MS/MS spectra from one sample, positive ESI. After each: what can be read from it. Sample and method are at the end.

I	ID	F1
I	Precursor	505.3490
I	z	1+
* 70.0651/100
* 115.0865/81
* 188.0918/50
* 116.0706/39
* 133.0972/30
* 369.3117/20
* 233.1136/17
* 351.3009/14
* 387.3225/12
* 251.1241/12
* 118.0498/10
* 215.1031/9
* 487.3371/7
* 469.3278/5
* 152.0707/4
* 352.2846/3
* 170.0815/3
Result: Tentative formulas, best first: C25H49N2O8+ (score 0.82, explains 96%). Top candidate: [M+H]+ of C25H48N2O8. Assuming C25H49N2O8+: assigned ions: 487.3371 C25H47N2O7+, 469.3278 C25H45N2O6+, 387.3225 C21H43N2O4+, 369.3117 C21H41N2O3+, 351.3009 C21H39N2O2+, 251.1241 C9H19N2O6+, 233.1136 C9H17N2O5+, 215.1031 C9H15N2O4+, 188.0918 C8H14NO4+, 152.0707 C8H10NO2+, 133.0972 C5H13N2O2+, 118.0498 C4H8NO3+, 116.0706 C5H10NO2+, 115.0865 C5H11N2O+, 70.0651 C4H8N+. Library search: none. RT 9.7 min.

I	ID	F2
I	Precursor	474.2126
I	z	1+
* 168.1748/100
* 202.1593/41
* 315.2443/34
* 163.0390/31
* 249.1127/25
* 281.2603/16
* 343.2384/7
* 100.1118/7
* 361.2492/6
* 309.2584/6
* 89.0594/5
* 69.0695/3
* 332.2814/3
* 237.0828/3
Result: Small ions: 168.1748 C11H22N+, 100.1118 C6H14N+. No formula scored well. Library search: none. RT 9.7 min.

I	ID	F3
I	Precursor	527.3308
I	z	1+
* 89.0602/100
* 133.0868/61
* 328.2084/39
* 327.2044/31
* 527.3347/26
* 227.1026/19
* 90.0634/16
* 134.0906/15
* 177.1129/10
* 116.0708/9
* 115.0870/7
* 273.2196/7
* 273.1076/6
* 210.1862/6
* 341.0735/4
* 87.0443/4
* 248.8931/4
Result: Small ions: 116.0708 C5H10NO2+, 115.0870 C5H11N2O+, 89.0602 C4H9O2+. Commonly read as 89.0602 (polyethylene glycol unit), though other structures fit. No formula scored well. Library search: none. RT 9.7 min.

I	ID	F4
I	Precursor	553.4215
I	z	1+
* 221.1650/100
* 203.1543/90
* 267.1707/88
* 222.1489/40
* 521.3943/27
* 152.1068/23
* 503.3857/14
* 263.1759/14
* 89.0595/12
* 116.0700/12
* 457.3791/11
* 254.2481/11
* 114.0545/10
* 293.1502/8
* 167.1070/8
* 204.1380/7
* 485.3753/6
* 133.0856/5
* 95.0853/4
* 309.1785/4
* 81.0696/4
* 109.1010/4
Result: Mass differences fit CH4O to 521.3943. Tentative formulas, best first: C31H57N2O6+ (score 0.70, explains 98%). Assuming C31H57N2O6+: fragments: 521.3943 C30H53N2O5+, 503.3857 C30H51N2O4+, 485.3753 C30H49N2O3+, 457.3791 C29H49N2O2+, 293.1502 C15H21N2O4+, 267.1707 C14H23N2O3+, 263.1759 C15H23N2O2+, 254.2481 C16H32NO+, 222.1489 C13H20NO2+, 221.1650 C13H21N2O+, 204.1380 C13H18NO+, 203.1543 C13H19N2+, 167.1070 C10H15O2+, 152.1068 C9H14NO+, 116.0700 C5H10NO2+, 114.0545 C5H8NO2+, 95.0853 C7H11+. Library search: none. RT 9.7 min.

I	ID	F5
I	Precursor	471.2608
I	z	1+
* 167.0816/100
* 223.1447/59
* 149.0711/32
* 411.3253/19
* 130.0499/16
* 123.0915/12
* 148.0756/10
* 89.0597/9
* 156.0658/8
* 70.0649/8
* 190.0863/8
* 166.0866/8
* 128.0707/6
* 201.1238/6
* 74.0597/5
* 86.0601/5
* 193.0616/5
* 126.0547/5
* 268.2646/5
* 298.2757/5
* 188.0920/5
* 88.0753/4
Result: C25H35N4O5+; most likely C25H34N4O5 as [M+H]+. No structure assigned. Likely class: Benzene and substituted derivatives. Estimated probability 0.73. RT 9.7 min.
Chance of each structure for C25H34N4O5 [M+H]+: Cc1ccc(NC(=O)Nc2ccc(C)c(NC(=O)OCC(C)C)c2)cc1NC(=O)OCC(C)C, p=0.08 | CCCCOC(=O)Nc1cc(NC(=O)Nc2ccc(C)c(NC(=O)OCCCC)c2)ccc1C, p=0.05 | other, p=0.87
Peak formulas, by exact mass: 70.0649 C4H8N+ | 74.0597 C3H8NO+ | 86.0601 C4H8NO+ | 88.0753 C4H10NO+ | 123.0915 C7H11N2+ | 126.0547 C6H8NO2+ | 128.0707 C6H10NO2+ | 130.0499 C5H8NO3+ | 148.0756 C9H10NO+ | 149.0711 C8H9N2O+ | 156.0658 C7H10NO3+ | 166.0866 C9H12NO2+ | 167.0816 C8H11N2O2+ | 188.0920 C8H14NO4+ | 190.0863 C11H12NO2+ | 193.0616 C9H9N2O3+ | 201.1238 C9H17N2O3+ | 223.1447 C12H19N2O2+

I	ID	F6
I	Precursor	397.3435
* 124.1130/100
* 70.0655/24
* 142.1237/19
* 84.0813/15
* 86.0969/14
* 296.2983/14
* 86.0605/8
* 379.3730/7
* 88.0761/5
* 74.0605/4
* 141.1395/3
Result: Best ion formula, uncertain: C23H45N2O3+. Estimated probability 0.57. RT 9.8 min.
Peak formulas, by exact mass: 70.0655 C4H8N+ | 74.0605 C3H8NO+ | 84.0813 C5H10N+ | 86.0605 C4H8NO+ | 86.0969 C5H12N+ | 88.0761 C4H10NO+ | 124.1130 C8H14N+

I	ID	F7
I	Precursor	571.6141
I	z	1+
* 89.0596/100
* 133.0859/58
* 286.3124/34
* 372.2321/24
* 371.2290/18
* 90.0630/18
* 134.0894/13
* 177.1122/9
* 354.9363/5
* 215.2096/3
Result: Small ions: 133.0859 C6H13O3+, 89.0596 C4H9O2+. Commonly read as 133.0859 (polyethylene glycol unit), 89.0596 (polyethylene glycol unit), though other structures fit. No formula scored well. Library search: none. RT 9.8 min.

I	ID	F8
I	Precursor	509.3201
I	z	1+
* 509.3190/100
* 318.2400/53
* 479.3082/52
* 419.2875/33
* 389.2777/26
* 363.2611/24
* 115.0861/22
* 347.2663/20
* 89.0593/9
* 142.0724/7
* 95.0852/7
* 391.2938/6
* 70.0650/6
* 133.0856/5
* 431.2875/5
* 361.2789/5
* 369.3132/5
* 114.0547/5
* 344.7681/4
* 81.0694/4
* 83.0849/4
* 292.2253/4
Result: Best ion formula, uncertain: C25H46N2NaO7+. Another ion of the same compound would help confirm this. Estimated probability 0.75. RT 9.9 min.
Peak formulas, by exact mass: 70.0650 C4H8N+ | 81.0694 C6H9+ | 83.0849 C6H11+ | 95.0852 C7H11+ | 114.0547 C5H8NO2+ | 115.0861 C5H11N2O+ | 292.2253 C16H31NNaO2+ | 318.2400 C18H33NNaO2+ | 347.2663 C19H36N2NaO2+ | 363.2611 C19H36N2NaO3+ | 369.3132 C24H42NaO+ | 389.2777 C21H38N2NaO3+ | 419.2875 C22H40N2NaO4+ loss of C3H6O3 | 431.2875 C23H40N2NaO4+ loss of C2H6O3 | 479.3082 C24H44N2NaO6+ loss of CH2O | 509.3190 C25H46N2NaO7+ precursor

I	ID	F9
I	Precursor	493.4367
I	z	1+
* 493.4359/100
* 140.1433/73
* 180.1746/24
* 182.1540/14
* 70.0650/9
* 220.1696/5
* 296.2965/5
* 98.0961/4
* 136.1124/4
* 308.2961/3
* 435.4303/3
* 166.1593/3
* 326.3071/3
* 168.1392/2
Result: Best ion formula, uncertain: C30H57N2O3+. Estimated probability 0.81. RT 9.9 min.
Peak formulas, by exact mass: 70.0650 C4H8N+ | 98.0961 C6H12N+ | 136.1124 C9H14N+ | 140.1433 C9H18N+ | 166.1593 C11H20N+ | 180.1746 C12H22N+ | 182.1540 C11H20NO+ | 220.1696 C14H22NO+ | 308.2961 C20H38NO+ | 435.4303 C28H55N2O+ loss of C2H2O2 | 493.4359 C30H57N2O3+ precursor

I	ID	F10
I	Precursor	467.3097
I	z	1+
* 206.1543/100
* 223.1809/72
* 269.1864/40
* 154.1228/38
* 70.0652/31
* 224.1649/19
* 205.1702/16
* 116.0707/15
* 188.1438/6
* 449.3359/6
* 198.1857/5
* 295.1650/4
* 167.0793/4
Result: Small ions: 154.1228 C9H16NO+, 116.0707 C5H10NO2+, 70.0652 C4H8N+. Commonly read as 70.0652 (proline immonium), though other structures fit. No formula scored well. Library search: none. RT 9.9 min.

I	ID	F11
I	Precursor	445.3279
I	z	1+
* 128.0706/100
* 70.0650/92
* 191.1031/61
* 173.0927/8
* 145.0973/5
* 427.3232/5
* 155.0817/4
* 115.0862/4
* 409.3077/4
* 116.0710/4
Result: Tentative formulas, best first: C23H45N2O6+ (score 0.85, explains 88%). Top candidate: [M+H]+ of C23H44N2O6. Assuming C23H45N2O6+: fragments: 191.1031 C7H15N2O4+, 173.0927 C7H13N2O3+, 155.0817 C7H11N2O2+, 145.0973 C6H13N2O2+, 128.0706 C6H10NO2+, 70.0650 C4H8N+. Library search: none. RT 9.9 min.

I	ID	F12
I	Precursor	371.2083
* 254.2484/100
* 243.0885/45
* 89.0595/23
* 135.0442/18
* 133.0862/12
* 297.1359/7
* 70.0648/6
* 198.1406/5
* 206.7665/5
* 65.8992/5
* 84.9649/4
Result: Small ions: 133.0862 C6H13O3+, 89.0595 C4H9O2+, 70.0648 C4H8N+. Commonly read as 89.0595 (polyethylene glycol unit), though other structures fit. No formula scored well. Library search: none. RT 9.9 min.

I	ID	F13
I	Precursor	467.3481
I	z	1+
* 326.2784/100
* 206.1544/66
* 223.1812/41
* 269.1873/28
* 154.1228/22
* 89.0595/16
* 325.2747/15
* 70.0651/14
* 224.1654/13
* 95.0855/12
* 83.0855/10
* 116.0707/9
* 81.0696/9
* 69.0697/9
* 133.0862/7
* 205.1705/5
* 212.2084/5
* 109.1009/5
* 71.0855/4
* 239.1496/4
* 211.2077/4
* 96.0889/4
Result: Small ions: 154.1228 C9H16NO+, 133.0862 C6H13O3+, 116.0707 C5H10NO2+, 95.0855 C7H11+, 89.0595 C4H9O2+, 83.0855 C6H11+, 81.0696 C6H9+, 70.0651 C4H8N+, 69.0697 C5H9+. Commonly read as 89.0595 (polyethylene glycol unit), though other structures fit. No formula scored well. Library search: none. RT 10.0 min.

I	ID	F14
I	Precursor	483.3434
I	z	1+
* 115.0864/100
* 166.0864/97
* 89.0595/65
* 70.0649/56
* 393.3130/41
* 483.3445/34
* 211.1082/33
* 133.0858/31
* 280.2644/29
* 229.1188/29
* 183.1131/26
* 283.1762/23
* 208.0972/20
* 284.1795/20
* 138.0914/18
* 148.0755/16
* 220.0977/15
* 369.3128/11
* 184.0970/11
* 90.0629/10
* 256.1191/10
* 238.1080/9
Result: Best ion formula, uncertain: C26H47N2O6+. Estimated probability 0.58. RT 10.0 min.
Peak formulas, by exact mass: 70.0649 C4H8N+ | 115.0864 C5H11N2O+ | 138.0914 C8H12NO+ | 148.0755 C9H10NO+ | 166.0864 C9H12NO2+ | 183.1131 C9H15N2O2+ | 184.0970 C9H14NO3+ | 208.0972 C11H14NO3+ | 211.1082 C10H15N2O3+ | 220.0977 C12H14NO3+ | 229.1188 C10H17N2O4+ | 238.1080 C12H16NO4+ | 256.1191 C12H18NO5+ | 280.2644 C18H34NO+ | 369.3128 C21H41N2O3+ | 393.3130 C23H41N2O3+ loss of C3H6O3 | 483.3445 C26H47N2O6+ precursor

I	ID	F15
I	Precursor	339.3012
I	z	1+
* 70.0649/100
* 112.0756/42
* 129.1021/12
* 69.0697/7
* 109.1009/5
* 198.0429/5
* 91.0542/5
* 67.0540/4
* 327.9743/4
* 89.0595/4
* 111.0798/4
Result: Best ion formula, uncertain: C20H39N2O2+. Estimated probability 0.78. RT 10.0 min.
Peak formulas, by exact mass: 67.0540 C5H7+ | 69.0697 C5H9+ | 70.0649 C4H8N+ | 91.0542 C7H7+ | 109.1009 C8H13+ | 112.0756 C6H10NO+ | 129.1021 C6H13N2O+

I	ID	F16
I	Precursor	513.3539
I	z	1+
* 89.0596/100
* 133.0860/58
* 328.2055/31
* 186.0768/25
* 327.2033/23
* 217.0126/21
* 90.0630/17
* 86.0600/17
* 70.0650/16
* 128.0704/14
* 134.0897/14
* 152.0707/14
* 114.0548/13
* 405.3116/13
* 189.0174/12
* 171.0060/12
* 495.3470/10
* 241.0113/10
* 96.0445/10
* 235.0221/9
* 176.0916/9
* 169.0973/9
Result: Small ions: 169.0973 C8H13N2O2+, 152.0707 C8H10NO2+, 133.0860 C6H13O3+, 114.0548 C5H8NO2+, 96.0445 C5H6NO+, 89.0596 C4H9O2+, 86.0600 C4H8NO+, 70.0650 C4H8N+. Commonly read as 133.0860 (polyethylene glycol unit), 89.0596 (polyethylene glycol unit), 70.0650 (proline immonium), though other structures fit. No formula scored well. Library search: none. RT 10.0 min.

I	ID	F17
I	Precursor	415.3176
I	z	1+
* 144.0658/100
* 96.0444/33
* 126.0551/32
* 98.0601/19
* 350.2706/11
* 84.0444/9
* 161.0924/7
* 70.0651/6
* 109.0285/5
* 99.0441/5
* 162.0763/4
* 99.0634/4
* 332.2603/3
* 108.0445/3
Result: C22H43N2O5+; most likely C22H42N2O5 as [M+H]+. No structure assigned. Likely class: Carboxylic acids and derivatives. This scan alone may not settle the call. Estimated probability 0.91. RT 10.1 min.
Chance of each structure for C22H42N2O5 [M+H]+: CCCCCCCCCCCCCC(O)CC(=O)NC(CCCC(N)=O)C(=O)O (in silico), p=0.07 | CCCCCCCCCCCCCC(O)CC(=O)NC(CCCNC=O)C(=O)O (in silico), p=0.05 | other, p=0.88
Peak formulas, by exact mass: 70.0651 C4H8N+ | 84.0444 C4H6NO+ | 96.0444 C5H6NO+ | 98.0601 C5H8NO+ | 99.0441 C5H7O2+ | 109.0285 C6H5O2+ | 126.0551 C6H8NO2+ | 144.0658 C6H10NO3+ | 161.0924 C6H13N2O3+ | 350.2706 C21H36NO3+ loss of CH7NO2

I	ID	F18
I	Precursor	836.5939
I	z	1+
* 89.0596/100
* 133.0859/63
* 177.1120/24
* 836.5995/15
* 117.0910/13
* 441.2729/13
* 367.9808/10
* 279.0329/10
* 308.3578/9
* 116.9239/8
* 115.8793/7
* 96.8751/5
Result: Small ions: 133.0859 C6H13O3+, 117.0910 C6H13O2+, 89.0596 C4H9O2+. Commonly read as 133.0859 (polyethylene glycol unit), 89.0596 (polyethylene glycol unit), though other structures fit. No formula scored well. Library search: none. RT 10.1 min.

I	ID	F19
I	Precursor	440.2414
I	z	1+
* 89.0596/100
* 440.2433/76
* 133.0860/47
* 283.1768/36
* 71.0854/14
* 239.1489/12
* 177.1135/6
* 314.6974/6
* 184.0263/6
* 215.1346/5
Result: C21H39KNO6+; most likely C21H39NO6 as [M+K]+. No structure assigned. Likely class: Carboxylic acids and derivatives. Another ion of the same compound would help confirm this. Estimated probability 0.84. RT 10.1 min.
Peak formulas, by exact mass: 71.0854 C5H11+ | 239.1489 C10H23O6+ | 283.1768 C15H25NO4+• | 440.2433 C21H39KNO6+ precursor

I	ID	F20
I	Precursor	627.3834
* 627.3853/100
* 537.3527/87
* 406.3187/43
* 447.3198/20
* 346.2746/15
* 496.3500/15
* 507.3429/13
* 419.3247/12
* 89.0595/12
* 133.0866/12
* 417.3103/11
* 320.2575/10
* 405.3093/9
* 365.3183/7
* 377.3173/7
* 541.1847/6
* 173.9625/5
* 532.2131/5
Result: Best ion formula, uncertain: C30H56N2NaO10+. Estimated probability 0.54. RT 10.2 min.
Peak formulas, by exact mass: 89.0595 C4H9O2+ | 133.0866 C6H13O3+ | 346.2746 C22H36NO2+ | 377.3173 C23H41N2O2+ | 406.3187 C24H42N2O3+• | 417.3103 C23H42N2NaO3+ | 419.3247 C23H44N2NaO3+ | 447.3198 C24H44N2NaO4+ | 496.3500 C24H50NO9+ | 627.3853 C30H56N2NaO10+ precursor

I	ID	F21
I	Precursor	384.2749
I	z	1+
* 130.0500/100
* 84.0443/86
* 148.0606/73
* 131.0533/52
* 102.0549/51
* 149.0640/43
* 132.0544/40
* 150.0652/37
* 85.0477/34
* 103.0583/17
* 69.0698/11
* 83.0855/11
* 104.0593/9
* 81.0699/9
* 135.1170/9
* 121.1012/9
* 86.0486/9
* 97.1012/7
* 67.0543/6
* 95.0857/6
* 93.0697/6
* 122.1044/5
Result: Tentatively the lipid FA 16:1 amide of glutamic acid (C21H37NO5, [M+H]+). Estimated probability 0.57. RT 10.2 min.
Peak formulas, by exact mass: 67.0543 C5H7+ | 69.0698 C5H9+ | 81.0699 C6H9+ | 83.0855 C6H11+ | 84.0443 C4H6NO+ | 93.0697 C7H9+ | 95.0857 C7H11+ | 97.1012 C7H13+ | 102.0549 C4H8NO2+ | 121.1012 C9H13+ | 130.0500 C5H8NO3+ | 135.1170 C10H15+ | 148.0606 C5H10NO4+

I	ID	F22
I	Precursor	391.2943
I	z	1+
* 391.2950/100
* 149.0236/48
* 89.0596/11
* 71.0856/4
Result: Ion formula C21H40N2NaO3+; adduct and structure open. Another ion of the same compound would help confirm this. RT 10.2 min.

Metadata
Organism or sample type: Burkholderia
MS platform: Orbitrap ID-X
Preparation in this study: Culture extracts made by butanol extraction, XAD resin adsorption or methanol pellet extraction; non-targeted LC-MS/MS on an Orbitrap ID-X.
Medium: M20
Method: Orbitrap ID-X LC-MS/MS
Extract: butanol
Project: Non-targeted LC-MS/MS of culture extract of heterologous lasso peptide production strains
